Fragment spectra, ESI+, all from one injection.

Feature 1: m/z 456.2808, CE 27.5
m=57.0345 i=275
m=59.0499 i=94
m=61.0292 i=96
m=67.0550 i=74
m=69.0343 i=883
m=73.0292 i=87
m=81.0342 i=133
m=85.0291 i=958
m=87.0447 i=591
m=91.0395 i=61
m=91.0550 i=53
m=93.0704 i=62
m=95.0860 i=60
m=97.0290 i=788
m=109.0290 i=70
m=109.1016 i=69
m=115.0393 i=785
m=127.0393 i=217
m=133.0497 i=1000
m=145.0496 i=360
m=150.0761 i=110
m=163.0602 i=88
[M+NH4]+ of C20H38O10; a weak lead is CCCCCCCCOC1OC(COC2OC(C)C(O)C(O)C2O)C(O)C(O)C1O or something close to it. Likely class: Fatty Acyls. (p = 0.52).
Peaks:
- 57.0345 = C3H5O+
- 59.0499 = C3H7O+
- 61.0292 = C2H5O2+
- 67.0550 = C5H7+
- 69.0343 = C4H5O+
- 73.0292 = C3H5O2+
- 81.0342 = C5H5O+
- 85.0291 = C4H5O2+
- 87.0447 = C4H7O2+
- 91.0395 = C3H7O3+
- 91.0550 = C7H7+
- 93.0704 = C7H9+
- 95.0860 = C7H11+
- 97.0290 = C5H5O2+
- 109.0290 = C6H5O2+
- 109.1016 = C8H13+
- 115.0393 = C5H7O3+
- 127.0393 = C6H7O3+
- 133.0497 = C5H9O4+
- 145.0496 = C6H9O4+
- 150.0761 = C5H12NO4+
- 163.0602 = C6H11O5+

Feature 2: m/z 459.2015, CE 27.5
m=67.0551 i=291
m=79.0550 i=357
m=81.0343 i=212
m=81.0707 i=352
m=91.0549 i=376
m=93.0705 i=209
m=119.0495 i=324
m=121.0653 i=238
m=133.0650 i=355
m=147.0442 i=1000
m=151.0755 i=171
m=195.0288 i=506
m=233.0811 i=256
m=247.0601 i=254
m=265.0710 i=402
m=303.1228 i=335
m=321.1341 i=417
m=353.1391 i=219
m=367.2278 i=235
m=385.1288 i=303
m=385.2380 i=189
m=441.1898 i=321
Ion formula probably C25H31O8+. (p = 0.83).
Peaks:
- 67.0551 = C5H7+
- 79.0550 = C6H7+
- 81.0343 = C5H5O+
- 81.0707 = C6H9+
- 91.0549 = C7H7+
- 93.0705 = C7H9+
- 119.0495 = C8H7O+
- 121.0653 = C8H9O+
- 133.0650 = C9H9O+
- 147.0442 = C9H7O2+
- 151.0755 = C9H11O2+
- 195.0288 = C9H7O5+
- 233.0811 = C13H13O4+
- 247.0601 = C13H11O5+
- 265.0710 = C13H13O6+
- 303.1228 = C17H19O5+
- 321.1341 = C17H21O6+
- 353.1391 = C21H21O5+
- 385.1288 = C21H21O7+ loss of C4H10O
Candidates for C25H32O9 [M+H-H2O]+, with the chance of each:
- 0.19 CCC(C)CC(=O)OC1OC=C(CO)C2CC(OC(=O)C=Cc3ccc(O)cc3)C(O)(CO)C12
- 0.03 CCC(C)CC(=O)OC1OC=C(CO)C2CC(O)C(O)(COC(=O)C=Cc3ccc(O)cc3)C12
- 0.78 other

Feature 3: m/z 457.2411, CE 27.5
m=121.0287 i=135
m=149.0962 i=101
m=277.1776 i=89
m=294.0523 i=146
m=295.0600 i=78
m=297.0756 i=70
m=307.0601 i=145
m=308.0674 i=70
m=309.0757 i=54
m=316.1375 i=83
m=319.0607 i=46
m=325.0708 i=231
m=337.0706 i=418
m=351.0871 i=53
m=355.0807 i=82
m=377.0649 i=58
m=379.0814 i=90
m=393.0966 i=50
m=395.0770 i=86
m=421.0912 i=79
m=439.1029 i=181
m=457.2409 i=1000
Neutral losses: C6H12O6 to 277.1776. Small ions: 149.0962 C10H13O+. No confident formula. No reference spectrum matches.

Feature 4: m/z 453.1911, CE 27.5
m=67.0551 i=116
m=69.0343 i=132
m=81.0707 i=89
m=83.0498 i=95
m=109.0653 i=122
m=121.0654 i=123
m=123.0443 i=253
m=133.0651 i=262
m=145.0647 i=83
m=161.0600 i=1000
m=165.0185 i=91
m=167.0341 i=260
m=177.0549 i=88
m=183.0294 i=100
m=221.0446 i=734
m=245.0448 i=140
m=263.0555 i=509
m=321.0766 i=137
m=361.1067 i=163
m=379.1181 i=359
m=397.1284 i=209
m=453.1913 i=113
Ion formula probably C26H29O7+. (p = 0.68).
Peaks:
- 67.0551 = C5H7+
- 69.0343 = C4H5O+
- 81.0707 = C6H9+
- 83.0498 = C5H7O+
- 109.0653 = C7H9O+
- 121.0654 = C8H9O+
- 123.0443 = C7H7O2+
- 133.0651 = C9H9O+
- 145.0647 = C10H9O+
- 161.0600 = C10H9O2+
- 165.0185 = C8H5O4+
- 167.0341 = C8H7O4+
- 177.0549 = C10H9O3+
- 183.0294 = C8H7O5+
- 221.0446 = C11H9O5+
- 245.0448 = C13H9O5+
- 263.0555 = C13H11O6+
- 321.0766 = C19H13O5+
- 379.1181 = C22H19O6+ loss of C4H10O
- 397.1284 = C22H21O7+ loss of C4H8
- 453.1913 = C26H29O7+ precursor

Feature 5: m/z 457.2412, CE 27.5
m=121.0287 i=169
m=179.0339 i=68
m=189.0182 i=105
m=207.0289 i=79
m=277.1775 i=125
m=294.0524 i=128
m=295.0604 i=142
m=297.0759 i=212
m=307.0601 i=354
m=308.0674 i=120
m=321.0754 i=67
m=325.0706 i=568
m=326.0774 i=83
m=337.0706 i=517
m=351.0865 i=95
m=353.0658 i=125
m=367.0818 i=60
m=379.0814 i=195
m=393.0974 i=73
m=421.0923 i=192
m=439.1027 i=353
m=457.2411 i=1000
Neutral losses: C6H12O6 to 277.1775. No confident formula. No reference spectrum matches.

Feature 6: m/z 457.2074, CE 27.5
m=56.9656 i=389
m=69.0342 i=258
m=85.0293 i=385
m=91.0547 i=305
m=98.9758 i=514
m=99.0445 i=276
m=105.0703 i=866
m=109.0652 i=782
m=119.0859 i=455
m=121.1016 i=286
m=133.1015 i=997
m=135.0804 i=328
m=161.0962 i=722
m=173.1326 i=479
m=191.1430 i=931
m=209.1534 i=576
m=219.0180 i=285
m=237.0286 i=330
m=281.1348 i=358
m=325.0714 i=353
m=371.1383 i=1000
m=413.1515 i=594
Ion formula probably C22H33O10+. (p = 0.60).
Peaks:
- 69.0342 = C4H5O+
- 85.0293 = C4H5O2+
- 91.0547 = C7H7+
- 99.0445 = C5H7O2+
- 105.0703 = C8H9+
- 109.0652 = C7H9O+
- 119.0859 = C9H11+
- 121.1016 = C9H13+
- 133.1015 = C10H13+
- 135.0804 = C9H11O+
- 161.0962 = C11H13O+
- 173.1326 = C13H17+
- 191.1430 = C13H19O+
- 209.1534 = C13H21O2+

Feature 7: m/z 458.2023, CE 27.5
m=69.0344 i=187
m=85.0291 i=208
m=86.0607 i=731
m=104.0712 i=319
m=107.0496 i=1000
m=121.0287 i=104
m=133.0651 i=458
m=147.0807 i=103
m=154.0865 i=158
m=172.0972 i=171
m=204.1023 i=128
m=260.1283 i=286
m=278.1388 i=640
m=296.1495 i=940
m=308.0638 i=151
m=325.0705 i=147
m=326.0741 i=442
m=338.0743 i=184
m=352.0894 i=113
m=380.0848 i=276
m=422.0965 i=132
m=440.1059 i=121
C21H32NO10+; most likely C21H31NO10 as [M+H]+. No structure assigned. (p = 0.80).
Peaks:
- 69.0344 = C4H5O+
- 85.0291 = C4H5O2+
- 86.0607 = C4H8NO+
- 104.0712 = C4H10NO2+
- 107.0496 = C7H7O+
- 121.0287 = C7H5O2+
- 133.0651 = C9H9O+
- 147.0807 = C10H11O+
- 154.0865 = C8H12NO2+
- 172.0972 = C8H14NO3+
- 204.1023 = C12H14NO2+
- 260.1283 = C15H18NO3+
- 278.1388 = C15H20NO4+
- 296.1495 = C15H22NO5+

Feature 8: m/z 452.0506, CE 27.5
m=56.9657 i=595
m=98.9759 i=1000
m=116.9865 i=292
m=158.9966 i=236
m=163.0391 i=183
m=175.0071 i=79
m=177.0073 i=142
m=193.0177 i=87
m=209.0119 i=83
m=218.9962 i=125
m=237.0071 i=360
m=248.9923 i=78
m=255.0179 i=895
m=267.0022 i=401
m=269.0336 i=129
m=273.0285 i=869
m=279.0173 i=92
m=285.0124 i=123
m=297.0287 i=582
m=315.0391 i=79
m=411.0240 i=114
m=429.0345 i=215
Reads as metal adduct ion. (p = 0.87).

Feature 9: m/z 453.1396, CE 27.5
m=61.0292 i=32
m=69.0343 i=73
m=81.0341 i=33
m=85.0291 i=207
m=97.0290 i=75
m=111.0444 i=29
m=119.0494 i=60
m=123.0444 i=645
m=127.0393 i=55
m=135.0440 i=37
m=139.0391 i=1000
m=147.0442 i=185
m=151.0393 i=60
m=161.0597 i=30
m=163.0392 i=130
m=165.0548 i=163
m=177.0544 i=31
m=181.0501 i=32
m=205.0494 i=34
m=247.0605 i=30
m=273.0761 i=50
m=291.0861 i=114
[M+H]+ of C21H24O11; a weak lead is Catechin 7-O-glucopyranoside, OCC1OC(Oc2cc(O)c3c(c2)OC(c2ccc(O)c(O)c2)C(O)C3)C(O)C(O)C1O or something close to it. Likely class: Flavonoids. (p = 0.52).
Peaks:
- 69.0343 = C4H5O+
- 85.0291 = C4H5O2+
- 97.0290 = C5H5O2+
- 119.0494 = C8H7O+
- 123.0444 = C7H7O2+
- 127.0393 = C6H7O3+
- 139.0391 = C7H7O3+
- 147.0442 = C9H7O2+
- 151.0393 = C8H7O3+
- 163.0392 = C9H7O3+
- 165.0548 = C9H9O3+
- 273.0761 = C15H13O5+
- 291.0861 = C15H15O6+
Candidates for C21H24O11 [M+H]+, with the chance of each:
- 0.09 Catechin 7-O-glucopyranoside, OCC1OC(Oc2cc(O)c3c(c2)OC(c2ccc(O)c(O)c2)C(O)C3)C(O)C(O)C1O
- 0.05 Catechin-5-O-glucoside, OCC1OC(Oc2cc(O)cc3c2CC(O)C(c2ccc(O)c(O)c2)O3)C(O)C(O)C1O
- 0.86 other

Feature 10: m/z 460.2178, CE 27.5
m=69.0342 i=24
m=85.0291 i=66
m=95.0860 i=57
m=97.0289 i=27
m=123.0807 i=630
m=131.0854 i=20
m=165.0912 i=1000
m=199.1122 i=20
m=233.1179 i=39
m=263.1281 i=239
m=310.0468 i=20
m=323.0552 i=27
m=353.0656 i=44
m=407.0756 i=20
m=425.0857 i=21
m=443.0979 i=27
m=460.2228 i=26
Ion formula probably C21H34NO10+. (p = 0.66).
Peaks:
- 85.0291 = C4H5O2+
- 95.0860 = C7H11+
- 123.0807 = C8H11O+
- 165.0912 = C10H13O2+
- 263.1281 = C15H19O4+
- 460.2228 = C21H34NO10+ precursor

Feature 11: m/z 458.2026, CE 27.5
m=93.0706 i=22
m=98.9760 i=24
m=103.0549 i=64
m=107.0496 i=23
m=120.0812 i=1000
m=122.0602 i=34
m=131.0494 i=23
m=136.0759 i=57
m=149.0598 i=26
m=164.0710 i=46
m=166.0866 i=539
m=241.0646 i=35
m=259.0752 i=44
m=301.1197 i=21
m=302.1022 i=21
C21H32NO10+; most likely C21H31NO10 as [M+H]+. No structure assigned. Likely class: Carboxylic acids and derivatives. (p = 0.85).
Peaks:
- 103.0549 = C8H7+
- 120.0812 = C8H10N+
- 136.0759 = C8H10NO+
- 164.0710 = C9H10NO2+
- 166.0866 = C9H12NO2+

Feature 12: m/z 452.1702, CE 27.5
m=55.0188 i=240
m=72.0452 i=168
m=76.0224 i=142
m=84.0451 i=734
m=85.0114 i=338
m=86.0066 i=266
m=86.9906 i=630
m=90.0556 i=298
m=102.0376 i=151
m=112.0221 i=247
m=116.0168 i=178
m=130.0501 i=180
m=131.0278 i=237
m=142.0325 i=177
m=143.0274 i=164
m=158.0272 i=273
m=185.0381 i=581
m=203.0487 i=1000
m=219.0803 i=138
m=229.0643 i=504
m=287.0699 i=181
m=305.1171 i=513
Small ions: 130.0501 C5H8NO3+. No confident formula. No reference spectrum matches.

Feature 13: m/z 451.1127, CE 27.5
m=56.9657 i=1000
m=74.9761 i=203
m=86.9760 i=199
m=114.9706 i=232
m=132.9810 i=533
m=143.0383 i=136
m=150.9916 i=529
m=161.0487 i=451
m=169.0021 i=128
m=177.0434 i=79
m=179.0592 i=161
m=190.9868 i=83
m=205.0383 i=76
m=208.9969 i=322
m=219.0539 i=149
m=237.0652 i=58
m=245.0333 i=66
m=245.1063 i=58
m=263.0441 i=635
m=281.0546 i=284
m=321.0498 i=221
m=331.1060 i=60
Reads as metal adduct ion. (p = 0.72).

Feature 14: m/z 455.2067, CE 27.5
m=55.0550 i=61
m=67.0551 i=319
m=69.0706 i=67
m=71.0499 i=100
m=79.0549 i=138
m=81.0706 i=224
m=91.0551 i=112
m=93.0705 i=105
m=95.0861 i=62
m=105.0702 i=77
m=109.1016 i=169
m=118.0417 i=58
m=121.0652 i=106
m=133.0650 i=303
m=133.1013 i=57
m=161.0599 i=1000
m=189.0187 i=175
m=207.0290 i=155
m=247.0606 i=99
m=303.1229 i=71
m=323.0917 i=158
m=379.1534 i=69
Ion formula probably C26H31O7+. (p = 0.57).
Peaks:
- 55.0550 = C4H7+
- 67.0551 = C5H7+
- 69.0706 = C5H9+
- 71.0499 = C4H7O+
- 79.0549 = C6H7+
- 81.0706 = C6H9+
- 91.0551 = C7H7+
- 93.0705 = C7H9+
- 95.0861 = C7H11+
- 105.0702 = C8H9+
- 109.1016 = C8H13+
- 121.0652 = C8H9O+
- 133.0650 = C9H9O+
- 133.1013 = C10H13+
- 161.0599 = C10H9O2+
- 207.0290 = C10H7O5+
- 247.0606 = C13H11O5+
- 303.1229 = C17H19O5+
- 323.0917 = C19H15O5+

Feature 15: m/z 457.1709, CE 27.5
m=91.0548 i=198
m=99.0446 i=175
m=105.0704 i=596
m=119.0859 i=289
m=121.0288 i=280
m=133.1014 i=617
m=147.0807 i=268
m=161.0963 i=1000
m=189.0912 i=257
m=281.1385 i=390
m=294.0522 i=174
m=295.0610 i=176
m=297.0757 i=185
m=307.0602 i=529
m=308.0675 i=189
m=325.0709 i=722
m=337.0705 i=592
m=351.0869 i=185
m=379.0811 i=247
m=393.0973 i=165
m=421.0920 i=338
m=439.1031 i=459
Ion formula probably C21H29O11+. (p = 0.78).
Peaks:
- 91.0548 = C7H7+
- 99.0446 = C5H7O2+
- 105.0704 = C8H9+
- 119.0859 = C9H11+
- 121.0288 = C7H5O2+
- 133.1014 = C10H13+
- 147.0807 = C10H11O+
- 161.0963 = C11H13O+
- 189.0912 = C12H13O2+
- 281.1385 = C15H21O5+
- 308.0675 = C18H12O5+•
- 325.0709 = C18H13O6+

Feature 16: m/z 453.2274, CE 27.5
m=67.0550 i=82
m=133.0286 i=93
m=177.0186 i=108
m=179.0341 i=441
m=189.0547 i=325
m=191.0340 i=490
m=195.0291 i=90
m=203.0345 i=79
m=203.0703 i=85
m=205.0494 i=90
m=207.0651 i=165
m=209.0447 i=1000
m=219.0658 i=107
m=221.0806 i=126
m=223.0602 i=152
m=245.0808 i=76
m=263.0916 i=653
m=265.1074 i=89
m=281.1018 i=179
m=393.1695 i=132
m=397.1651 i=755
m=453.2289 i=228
C27H33O6+; most likely C27H32O6 as [M+H]+. No structure assigned. (p = 0.82).
Peaks:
- 67.0550 = C5H7+
- 133.0286 = C8H5O2+
- 177.0186 = C9H5O4+
- 179.0341 = C9H7O4+
- 189.0547 = C11H9O3+
- 191.0340 = C10H7O4+
- 195.0291 = C9H7O5+
- 203.0345 = C11H7O4+
- 203.0703 = C12H11O3+
- 205.0494 = C11H9O4+
- 207.0651 = C11H11O4+
- 209.0447 = C10H9O5+
- 219.0658 = C12H11O4+
- 221.0806 = C12H13O4+
- 223.0602 = C11H11O5+
- 245.0808 = C14H13O4+
- 263.0916 = C14H15O5+
- 265.1074 = C14H17O5+
- 281.1018 = C14H17O6+
- 393.1695 = C24H25O5+ loss of C3H8O
- 397.1651 = C23H25O6+ loss of C4H8
- 453.2289 = C27H33O6+ precursor

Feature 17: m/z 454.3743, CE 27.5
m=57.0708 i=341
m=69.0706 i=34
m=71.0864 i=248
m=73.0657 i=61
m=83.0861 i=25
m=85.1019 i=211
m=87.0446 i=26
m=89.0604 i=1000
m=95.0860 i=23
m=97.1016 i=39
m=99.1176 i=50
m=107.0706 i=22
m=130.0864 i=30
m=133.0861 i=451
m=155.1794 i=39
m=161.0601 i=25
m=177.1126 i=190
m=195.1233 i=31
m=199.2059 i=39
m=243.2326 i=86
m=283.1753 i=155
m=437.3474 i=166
[M+NH4]+ of C23H48O7; a weak lead is CCCCCCCCCCCOCCOCCOCCOCCOCCOCCO or something close to it. Likely class: Organooxygen compounds. (p = 0.67).
Peaks:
- 57.0708 = C4H9+
- 71.0864 = C5H11+
- 73.0657 = C4H9O+
- 85.1019 = C6H13+
- 89.0604 = C4H9O2+
- 99.1176 = C7H15+
- 133.0861 = C6H13O3+
- 177.1126 = C8H17O4+
- 243.2326 = C15H31O2+
- 283.1753 = C12H27O7+
- 437.3474 = C23H49O7+ loss of NH3
Candidates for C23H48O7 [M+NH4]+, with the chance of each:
- 0.67 CCCCCCCCCCCOCCOCCOCCOCCOCCOCCO
- 0.33 other

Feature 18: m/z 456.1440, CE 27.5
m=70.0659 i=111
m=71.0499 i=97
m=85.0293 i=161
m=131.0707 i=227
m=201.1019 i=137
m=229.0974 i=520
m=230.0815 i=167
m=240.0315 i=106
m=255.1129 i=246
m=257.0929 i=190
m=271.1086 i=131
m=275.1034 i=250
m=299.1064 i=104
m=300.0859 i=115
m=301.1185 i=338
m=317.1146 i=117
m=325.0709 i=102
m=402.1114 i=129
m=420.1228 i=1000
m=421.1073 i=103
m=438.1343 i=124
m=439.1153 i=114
Neutral losses: H2O to 438.1343, H2O + NH3 to 421.1073, 2 H2O to 420.1228, 3 H2O to 402.1114. Formula candidates: C19H26N3O8S+ (score 0.89, explains 80%). Top candidate: [M+H]+ of C19H25N3O8S. Assuming C19H26N3O8S+: fragments: 438.1343 C19H24N3O7S+, 421.1073 C19H21N2O7S+, 420.1228 C19H22N3O6S+, 402.1114 C19H20N3O5S+, 301.1185 C16H17N2O4+, 300.0859 C8H18N3O7S+, 299.1064 C13H19N2O4S+, 275.1034 C14H15N2O4+, 271.1086 C15H15N2O3+, 257.0929 C14H13N2O3+, 255.1129 C15H15N2O2+, 229.0974 C13H13N2O2+, 201.1019 C12H13N2O+, 131.0707 C6H11O3+, 85.0293 C4H5O2+, 71.0499 C4H7O+, 70.0659 C4H8N+. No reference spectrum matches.

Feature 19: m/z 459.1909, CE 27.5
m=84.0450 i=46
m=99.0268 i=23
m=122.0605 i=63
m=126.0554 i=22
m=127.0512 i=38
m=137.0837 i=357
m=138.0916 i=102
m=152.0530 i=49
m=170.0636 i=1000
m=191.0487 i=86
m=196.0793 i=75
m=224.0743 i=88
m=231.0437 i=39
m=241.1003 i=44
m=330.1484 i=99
Small ions: 138.0916 C8H12NO+, 122.0605 C7H8NO+. Formula candidates: C19H31N4O7S+ (score 0.18, explains 90%). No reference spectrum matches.

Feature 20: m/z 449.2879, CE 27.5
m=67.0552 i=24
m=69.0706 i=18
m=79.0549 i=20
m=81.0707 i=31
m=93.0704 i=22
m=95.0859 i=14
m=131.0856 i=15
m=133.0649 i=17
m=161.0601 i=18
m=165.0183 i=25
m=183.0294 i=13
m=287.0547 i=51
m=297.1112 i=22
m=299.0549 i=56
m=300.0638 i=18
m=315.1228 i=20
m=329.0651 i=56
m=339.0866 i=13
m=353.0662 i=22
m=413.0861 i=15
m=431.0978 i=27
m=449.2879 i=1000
Small ions: 131.0856 C10H11+, 95.0859 C7H11+, 93.0704 C7H9+. No confident formula. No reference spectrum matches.

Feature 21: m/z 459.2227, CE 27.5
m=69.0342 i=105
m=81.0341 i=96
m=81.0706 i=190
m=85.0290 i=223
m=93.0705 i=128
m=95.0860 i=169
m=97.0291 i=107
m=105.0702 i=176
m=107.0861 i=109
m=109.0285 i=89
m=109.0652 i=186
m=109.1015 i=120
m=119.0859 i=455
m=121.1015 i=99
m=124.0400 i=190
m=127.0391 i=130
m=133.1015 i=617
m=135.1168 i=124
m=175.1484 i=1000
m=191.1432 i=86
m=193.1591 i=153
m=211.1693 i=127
C22H35O10+; most likely C22H34O10 as [M+H]+. No structure assigned. (p = 0.79).
Peaks:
- 69.0342 = C4H5O+
- 81.0341 = C5H5O+
- 81.0706 = C6H9+
- 85.0290 = C4H5O2+
- 93.0705 = C7H9+
- 95.0860 = C7H11+
- 97.0291 = C5H5O2+
- 105.0702 = C8H9+
- 107.0861 = C8H11+
- 109.0285 = C6H5O2+
- 109.0652 = C7H9O+
- 109.1015 = C8H13+
- 119.0859 = C9H11+
- 121.1015 = C9H13+
- 127.0391 = C6H7O3+
- 133.1015 = C10H13+
- 135.1168 = C10H15+
- 175.1484 = C13H19+
- 191.1432 = C13H19O+
- 193.1591 = C13H21O+
- 211.1693 = C13H23O2+

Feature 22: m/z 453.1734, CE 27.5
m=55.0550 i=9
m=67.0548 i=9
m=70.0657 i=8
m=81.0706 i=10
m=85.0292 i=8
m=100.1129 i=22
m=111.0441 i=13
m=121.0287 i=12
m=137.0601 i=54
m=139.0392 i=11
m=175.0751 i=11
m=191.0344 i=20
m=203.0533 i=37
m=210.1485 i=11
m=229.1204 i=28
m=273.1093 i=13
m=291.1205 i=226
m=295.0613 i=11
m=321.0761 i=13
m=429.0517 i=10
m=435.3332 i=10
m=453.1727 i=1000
C20H30NaO10+; most likely C20H30O10 as [M+Na]+. No structure assigned. (p = 0.80).
Peaks:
- 81.0706 = C6H9+
- 111.0441 = C6H7O2+
- 121.0287 = C7H5O2+
- 137.0601 = C8H9O2+
- 139.0392 = C7H7O3+
- 175.0751 = C11H11O2+
- 191.0344 = C10H7O4+
- 203.0533 = C6H12NaO6+
- 229.1204 = C13H18NaO2+
- 273.1093 = C14H18NaO4+
- 291.1205 = C14H20NaO5+
- 453.1727 = C20H30NaO10+ precursor

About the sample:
Source given for the study: Rhynchosia volubilis
Instrument: Q Exactive
Dataset: Reference metabolome of Rhynchosia volubilis, several tissues, redundant spectra removed
